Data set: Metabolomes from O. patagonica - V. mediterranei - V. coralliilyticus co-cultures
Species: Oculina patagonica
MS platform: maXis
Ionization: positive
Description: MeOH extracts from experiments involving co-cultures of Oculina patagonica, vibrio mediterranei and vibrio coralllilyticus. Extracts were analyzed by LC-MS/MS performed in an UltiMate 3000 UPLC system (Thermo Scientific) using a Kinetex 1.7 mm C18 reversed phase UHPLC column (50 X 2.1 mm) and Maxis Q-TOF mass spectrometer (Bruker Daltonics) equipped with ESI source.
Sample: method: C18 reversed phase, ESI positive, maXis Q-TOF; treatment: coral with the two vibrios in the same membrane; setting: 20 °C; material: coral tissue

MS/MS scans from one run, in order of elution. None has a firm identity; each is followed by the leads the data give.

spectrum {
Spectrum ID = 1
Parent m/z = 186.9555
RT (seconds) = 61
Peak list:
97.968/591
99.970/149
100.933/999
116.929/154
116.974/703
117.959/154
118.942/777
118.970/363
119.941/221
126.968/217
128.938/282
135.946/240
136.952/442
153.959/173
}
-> Reads as inorganic or metal-containing ion. A better scan would help confirm this.

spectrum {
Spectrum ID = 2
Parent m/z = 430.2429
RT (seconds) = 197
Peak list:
101.074/125
102.093/161 = C5H12NO+
117.075/85
123.118/261 = C9H15+
132.084/111
139.026/118
143.048/86
147.110/98
159.061/176
173.126/164
216.123/999 = C10H18NO4+
234.154/92
290.194/99
346.146/85
}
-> Likely COC(=O)CCC(=O)OCCN1C(C)(C)CC(OC(=O)CCC(=O)OC)CC1(C)C (C21H35NO8, [M+H]+). A better scan would help confirm this.
Possible structures for C21H35NO8 [M+H]+ (probability): COC(=O)CCC(=O)OCCN1C(C)(C)CC(OC(=O)CCC(=O)OC)CC1(C)C: 0.73; not listed: 0.27

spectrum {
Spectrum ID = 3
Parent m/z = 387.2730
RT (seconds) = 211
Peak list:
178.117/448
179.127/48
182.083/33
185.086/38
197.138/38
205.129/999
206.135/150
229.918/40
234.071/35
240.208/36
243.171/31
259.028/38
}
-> Tentative composition C20H36N4NaO2+. A better scan would help confirm this. Some main peaks are unassigned, so the spectrum may be mixed.

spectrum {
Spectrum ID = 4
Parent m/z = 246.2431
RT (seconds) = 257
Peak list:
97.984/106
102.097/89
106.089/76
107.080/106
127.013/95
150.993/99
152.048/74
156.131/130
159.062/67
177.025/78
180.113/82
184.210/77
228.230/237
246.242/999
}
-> Ion formula C14H32NO2+; adduct and structure open.

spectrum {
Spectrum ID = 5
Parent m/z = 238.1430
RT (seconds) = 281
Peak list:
109.068/61
119.082/59
136.112/288 = C9H14N+
137.097/71 = C9H13O+
137.111/85
148.074/174
150.130/69
178.122/999 = C11H16NO+ (loss of C2H4O2)
179.125/179
238.142/96 = C13H20NO3+ precursor
}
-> Ion C13H20NO3+, likely [M+H]+ of C13H19NO3; structure open. A better scan would help confirm this.

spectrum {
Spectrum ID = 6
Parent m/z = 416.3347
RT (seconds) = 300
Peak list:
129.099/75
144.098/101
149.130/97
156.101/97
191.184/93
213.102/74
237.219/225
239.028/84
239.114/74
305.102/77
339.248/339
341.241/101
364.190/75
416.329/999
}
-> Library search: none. No confident formula.

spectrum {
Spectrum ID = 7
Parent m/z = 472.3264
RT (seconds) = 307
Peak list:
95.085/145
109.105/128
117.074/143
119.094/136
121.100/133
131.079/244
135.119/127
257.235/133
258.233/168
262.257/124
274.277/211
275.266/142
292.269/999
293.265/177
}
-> Tentative composition C25H46NO7+.

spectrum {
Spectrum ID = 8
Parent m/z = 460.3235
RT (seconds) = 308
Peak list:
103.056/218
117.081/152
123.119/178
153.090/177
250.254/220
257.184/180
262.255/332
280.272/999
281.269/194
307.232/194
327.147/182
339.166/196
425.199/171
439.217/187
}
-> Tentative composition C24H46NO7+. A better scan would help confirm this. Some main peaks are unassigned, so the spectrum may be mixed.

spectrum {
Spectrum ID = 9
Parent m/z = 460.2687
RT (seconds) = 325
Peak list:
107.091/175
117.067/136
119.085/999 = C9H11+
119.118/83
133.070/82
135.080/613 = C9H11O+
167.090/86
173.015/82
201.054/80 = C12H9O3+
203.013/84
216.109/85
418.078/102
423.253/94
457.281/120
}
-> Ion formula C26H38NO6+; adduct and structure open. A better scan would help confirm this.

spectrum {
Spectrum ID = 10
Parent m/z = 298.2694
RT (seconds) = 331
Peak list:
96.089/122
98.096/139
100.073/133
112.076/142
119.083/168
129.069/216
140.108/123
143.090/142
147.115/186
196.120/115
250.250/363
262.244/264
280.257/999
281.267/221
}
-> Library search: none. No confident formula. Low-mass fragments fit 98.096 C6H12N+.

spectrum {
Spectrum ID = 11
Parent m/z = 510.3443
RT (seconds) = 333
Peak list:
104.107/938 = C5H14NO+
105.070/67 = C8H9+
105.109/108
132.099/224
133.101/95
145.097/58
147.115/73
169.097/93
174.136/56
213.161/98
215.174/63
239.174/73
241.190/62
510.342/999 = C28H48NO7+ precursor
}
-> [M+H]+ of C28H47NO7; a weak lead is LDGCC 18:4, CCC=CCC=CCC=CCC=CCCCCC(=O)OCC(O)COC(OCC[N+](C)(C)C)C(=O)[O-] or something close to it.
Possible structures (probability): LDGCC 18:4, CCC=CCC=CCC=CCC=CCCCCC(=O)OCC(O)COC(OCC[N+](C)(C)C)C(=O)[O-] as [M+H]+: 0.15; LDGCC 18:4, CCC=CCC=CCC=CCC=CCCCCC(=O)OCC(O)COC(OCC[N+](C)(C)C)C(=O)O as [M]+: 0.05; not listed: 0.80

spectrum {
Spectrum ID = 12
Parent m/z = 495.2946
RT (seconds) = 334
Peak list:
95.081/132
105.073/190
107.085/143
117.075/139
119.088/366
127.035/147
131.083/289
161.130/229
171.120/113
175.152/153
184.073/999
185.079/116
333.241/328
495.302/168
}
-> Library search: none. No confident formula. Neutral losses: C6H10O5 to 333.241.

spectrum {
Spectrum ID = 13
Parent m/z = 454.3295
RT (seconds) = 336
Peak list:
104.107/999 = C5H14NO+
105.071/71
105.106/104
121.105/61
124.984/132
125.004/154
147.038/68
184.052/215
184.075/659
185.079/71
225.054/58
311.263/159
312.254/72
454.325/115 = C22H49NO6P+ precursor
}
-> Ion C22H49NO6P+, likely [M+H]+ of C22H48NO6P; structure open.

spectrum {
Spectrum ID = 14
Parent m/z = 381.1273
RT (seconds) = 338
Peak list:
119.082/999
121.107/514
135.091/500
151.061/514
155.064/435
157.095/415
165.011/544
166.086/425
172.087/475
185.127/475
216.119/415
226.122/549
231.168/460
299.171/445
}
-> Tentative composition C20H22NaO6+. Another ion of the same compound would help confirm this.

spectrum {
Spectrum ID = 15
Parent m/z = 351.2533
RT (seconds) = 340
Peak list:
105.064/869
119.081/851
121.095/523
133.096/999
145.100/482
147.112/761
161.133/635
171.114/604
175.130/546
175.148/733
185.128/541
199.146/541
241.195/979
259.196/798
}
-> Tentative composition C21H35O4+. Some main peaks are unassigned, so the spectrum may be mixed.

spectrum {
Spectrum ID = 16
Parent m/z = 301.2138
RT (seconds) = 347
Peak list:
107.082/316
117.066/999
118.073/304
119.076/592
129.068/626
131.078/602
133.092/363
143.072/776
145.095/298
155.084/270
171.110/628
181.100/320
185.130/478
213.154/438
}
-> Tentative composition C20H29O2+. A better scan would help confirm this. Some main peaks are unassigned, so the spectrum may be mixed.

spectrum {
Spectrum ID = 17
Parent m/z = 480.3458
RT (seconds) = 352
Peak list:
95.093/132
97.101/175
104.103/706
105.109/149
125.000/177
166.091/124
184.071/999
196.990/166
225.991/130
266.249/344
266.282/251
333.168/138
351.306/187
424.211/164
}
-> Tentative composition C24H51NO6P+. Some main peaks are unassigned, so the spectrum may be mixed.

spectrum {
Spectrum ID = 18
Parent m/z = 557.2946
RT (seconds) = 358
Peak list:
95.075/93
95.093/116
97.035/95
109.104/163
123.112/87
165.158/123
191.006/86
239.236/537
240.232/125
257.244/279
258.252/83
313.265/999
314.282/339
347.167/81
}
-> Tentative composition C25H49O11S+. A better scan would help confirm this.

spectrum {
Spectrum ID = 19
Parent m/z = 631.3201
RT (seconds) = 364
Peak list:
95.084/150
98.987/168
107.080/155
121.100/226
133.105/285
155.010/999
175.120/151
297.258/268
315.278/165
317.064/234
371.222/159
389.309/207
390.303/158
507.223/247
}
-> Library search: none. No confident formula. Low-mass fragments fit 107.080 C3H11N2O2+.

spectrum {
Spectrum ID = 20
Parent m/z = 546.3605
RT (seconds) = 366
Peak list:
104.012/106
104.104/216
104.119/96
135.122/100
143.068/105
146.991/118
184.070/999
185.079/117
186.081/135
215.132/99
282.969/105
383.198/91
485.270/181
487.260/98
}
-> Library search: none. No confident formula. Low-mass fragments fit 104.119 C4H14N3+.

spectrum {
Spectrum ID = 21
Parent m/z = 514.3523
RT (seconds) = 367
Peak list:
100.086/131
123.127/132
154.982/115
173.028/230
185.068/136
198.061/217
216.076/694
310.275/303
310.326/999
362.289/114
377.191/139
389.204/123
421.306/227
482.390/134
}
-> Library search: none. No confident formula. Low-mass fragments fit 100.086 C4H10N3+.

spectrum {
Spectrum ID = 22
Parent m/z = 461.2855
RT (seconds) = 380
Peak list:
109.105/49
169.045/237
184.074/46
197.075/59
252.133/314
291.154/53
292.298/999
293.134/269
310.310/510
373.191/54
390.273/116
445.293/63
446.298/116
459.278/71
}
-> Tentative composition C25H42NaO6+. A better scan would help confirm this.

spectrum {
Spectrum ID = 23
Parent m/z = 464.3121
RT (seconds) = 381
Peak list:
100.079/59
169.050/43
292.299/999 = C20H38N+
293.131/89
293.303/155
310.308/463
311.312/93
390.273/125
446.295/40
464.313/126 = C23H47NO6P+ precursor
}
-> Likely the lipid LPE O-18:2 (C23H46NO6P, [M+H]+). A better scan would help confirm this.

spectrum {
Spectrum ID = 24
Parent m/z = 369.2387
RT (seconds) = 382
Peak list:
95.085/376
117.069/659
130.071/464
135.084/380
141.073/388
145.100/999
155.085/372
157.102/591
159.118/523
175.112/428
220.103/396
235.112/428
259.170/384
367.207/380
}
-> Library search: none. No confident formula. Low-mass fragments fit 159.118 C12H15+, 157.102 C12H13+.

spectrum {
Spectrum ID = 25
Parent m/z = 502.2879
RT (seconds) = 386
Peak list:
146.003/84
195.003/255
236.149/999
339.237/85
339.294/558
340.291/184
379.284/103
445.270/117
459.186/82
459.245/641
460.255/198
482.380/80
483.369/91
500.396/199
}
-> Tentative composition C23H46NNaO7P+.

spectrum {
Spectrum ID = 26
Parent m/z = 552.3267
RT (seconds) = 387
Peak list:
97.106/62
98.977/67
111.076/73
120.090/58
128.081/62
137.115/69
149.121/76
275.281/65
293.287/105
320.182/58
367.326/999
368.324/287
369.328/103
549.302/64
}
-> Ion formula C26H51NO9P+; adduct and structure open. A better scan would help confirm this.

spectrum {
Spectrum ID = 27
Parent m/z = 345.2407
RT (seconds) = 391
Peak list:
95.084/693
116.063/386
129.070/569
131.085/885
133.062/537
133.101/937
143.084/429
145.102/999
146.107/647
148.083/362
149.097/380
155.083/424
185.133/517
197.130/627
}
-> Tentative composition C22H33O3+.

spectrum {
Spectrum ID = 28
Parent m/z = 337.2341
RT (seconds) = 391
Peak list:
107.049/74 = C7H7O+
109.060/118
142.158/124
144.095/83
169.101/92
207.098/999 = C10H16NaO3+
208.100/241
212.166/77
262.200/79
296.257/183
317.169/84
335.182/124
335.276/80
337.235/99 = C18H34NaO4+ precursor
}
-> [M+Na]+ of C18H34O4; best candidate, uncertain: Dibutyl sebacate, CCCCOC(=O)CCCCCCCCC(=O)OCCCC.

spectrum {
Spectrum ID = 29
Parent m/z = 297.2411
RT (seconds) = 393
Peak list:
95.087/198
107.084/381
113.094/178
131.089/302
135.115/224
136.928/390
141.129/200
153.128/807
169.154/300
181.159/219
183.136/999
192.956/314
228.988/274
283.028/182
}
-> Tentative composition C18H33O3+. Some main peaks are unassigned, so the spectrum may be mixed.
